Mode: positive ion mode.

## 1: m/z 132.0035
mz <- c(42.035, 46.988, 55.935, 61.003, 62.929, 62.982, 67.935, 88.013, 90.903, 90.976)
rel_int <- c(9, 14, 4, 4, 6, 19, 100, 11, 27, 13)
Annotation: Likely inorganic or metal-containing ion. Confidence 0.80.

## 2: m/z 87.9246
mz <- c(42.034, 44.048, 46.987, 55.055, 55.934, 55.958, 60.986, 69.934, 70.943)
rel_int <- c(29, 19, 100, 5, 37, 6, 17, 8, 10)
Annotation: Likely inorganic or metal-containing ion. Confidence 0.80.

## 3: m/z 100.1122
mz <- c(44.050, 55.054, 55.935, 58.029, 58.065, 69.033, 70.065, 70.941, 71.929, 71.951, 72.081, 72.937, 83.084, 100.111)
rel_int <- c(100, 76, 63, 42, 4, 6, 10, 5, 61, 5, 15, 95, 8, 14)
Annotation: C6H14N+; most likely C6H13N as [M+H]+. No structure assigned.

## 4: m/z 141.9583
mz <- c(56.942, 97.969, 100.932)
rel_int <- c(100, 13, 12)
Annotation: Likely inorganic or metal-containing ion. Confidence 0.80.

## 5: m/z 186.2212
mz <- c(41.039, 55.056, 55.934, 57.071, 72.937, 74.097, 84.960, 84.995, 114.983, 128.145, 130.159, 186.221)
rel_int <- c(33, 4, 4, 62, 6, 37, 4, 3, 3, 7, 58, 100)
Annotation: Tentative composition C12H28N+. This spectrum alone may not be enough to confirm it. Confidence 0.84.
Peaks: 186.221 = C12H28N+ precursor; 130.159 = C8H20N+ loss of C4H8; 57.071 = C4H9+ loss of C8H19N; 41.039 = C3H5+ loss of C9H23N

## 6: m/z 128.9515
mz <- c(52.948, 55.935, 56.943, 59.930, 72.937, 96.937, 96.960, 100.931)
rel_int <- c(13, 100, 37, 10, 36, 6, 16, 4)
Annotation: Likely inorganic or metal-containing ion. Confidence 0.80.

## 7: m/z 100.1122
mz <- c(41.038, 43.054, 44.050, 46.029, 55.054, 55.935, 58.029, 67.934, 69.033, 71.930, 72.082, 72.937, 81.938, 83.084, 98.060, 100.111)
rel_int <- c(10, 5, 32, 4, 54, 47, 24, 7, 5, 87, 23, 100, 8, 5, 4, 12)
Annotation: C6H14N+; most likely C6H13N as [M+H]+. No structure assigned. Some main peaks are unassigned, so the spectrum may be mixed.

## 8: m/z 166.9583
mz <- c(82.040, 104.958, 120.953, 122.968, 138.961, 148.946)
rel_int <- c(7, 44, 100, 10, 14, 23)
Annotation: Likely inorganic or metal-containing ion. Confidence 0.80.

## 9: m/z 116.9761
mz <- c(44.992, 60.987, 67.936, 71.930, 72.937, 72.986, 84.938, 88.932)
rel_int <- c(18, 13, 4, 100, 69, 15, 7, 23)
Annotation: Likely inorganic or metal-containing ion. Confidence 0.80.

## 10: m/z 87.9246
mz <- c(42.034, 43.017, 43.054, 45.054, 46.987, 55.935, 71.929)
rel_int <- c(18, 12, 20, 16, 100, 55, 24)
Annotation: Likely inorganic or metal-containing ion. Confidence 0.80.

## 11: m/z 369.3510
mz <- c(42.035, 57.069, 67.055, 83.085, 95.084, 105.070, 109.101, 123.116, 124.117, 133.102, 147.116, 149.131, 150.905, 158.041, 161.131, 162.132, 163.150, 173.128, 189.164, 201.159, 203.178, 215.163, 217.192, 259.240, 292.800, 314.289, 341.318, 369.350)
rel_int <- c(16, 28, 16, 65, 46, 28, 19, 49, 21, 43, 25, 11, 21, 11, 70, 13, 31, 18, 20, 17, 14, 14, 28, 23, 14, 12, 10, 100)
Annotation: Composition C27H45+; not identified further.

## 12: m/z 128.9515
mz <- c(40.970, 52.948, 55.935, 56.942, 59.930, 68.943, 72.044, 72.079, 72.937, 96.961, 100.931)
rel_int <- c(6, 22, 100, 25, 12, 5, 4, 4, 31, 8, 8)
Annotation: Likely inorganic or metal-containing ion. Confidence 0.80.

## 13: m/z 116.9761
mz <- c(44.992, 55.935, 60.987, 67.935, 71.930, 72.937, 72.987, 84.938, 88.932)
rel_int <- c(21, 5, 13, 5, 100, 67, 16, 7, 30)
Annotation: Likely inorganic or metal-containing ion. Confidence 0.80.

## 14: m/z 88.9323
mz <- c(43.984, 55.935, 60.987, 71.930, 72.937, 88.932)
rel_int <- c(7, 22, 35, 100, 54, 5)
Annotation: Likely inorganic or metal-containing ion. Confidence 0.80.

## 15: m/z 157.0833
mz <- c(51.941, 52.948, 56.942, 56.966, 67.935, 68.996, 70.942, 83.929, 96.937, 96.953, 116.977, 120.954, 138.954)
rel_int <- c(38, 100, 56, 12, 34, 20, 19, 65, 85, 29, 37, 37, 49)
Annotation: Likely inorganic or metal-containing ion. Confidence 0.80.

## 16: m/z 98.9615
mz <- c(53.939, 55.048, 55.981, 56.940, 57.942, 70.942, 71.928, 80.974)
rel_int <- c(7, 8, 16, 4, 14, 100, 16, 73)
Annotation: Likely inorganic or metal-containing ion. Confidence 0.80.

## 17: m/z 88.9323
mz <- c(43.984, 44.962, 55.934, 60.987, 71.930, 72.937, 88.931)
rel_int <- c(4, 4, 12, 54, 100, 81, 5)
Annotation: Likely inorganic or metal-containing ion. Confidence 0.80.

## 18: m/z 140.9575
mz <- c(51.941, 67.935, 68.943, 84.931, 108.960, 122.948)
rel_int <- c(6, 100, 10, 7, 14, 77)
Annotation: Likely inorganic or metal-containing ion. Confidence 0.80.

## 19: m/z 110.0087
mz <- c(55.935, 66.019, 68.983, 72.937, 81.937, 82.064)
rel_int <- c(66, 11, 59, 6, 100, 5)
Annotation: Likely inorganic or metal-containing ion. Confidence 0.80.

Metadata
Organism: Homo sapiens
MS platform: 6545 Q-TOF LC/MS
Study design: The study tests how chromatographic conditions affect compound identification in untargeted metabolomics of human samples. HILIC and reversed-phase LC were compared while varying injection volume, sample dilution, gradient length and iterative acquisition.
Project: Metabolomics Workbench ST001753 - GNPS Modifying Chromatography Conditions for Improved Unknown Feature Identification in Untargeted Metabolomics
Keywords: GNPS
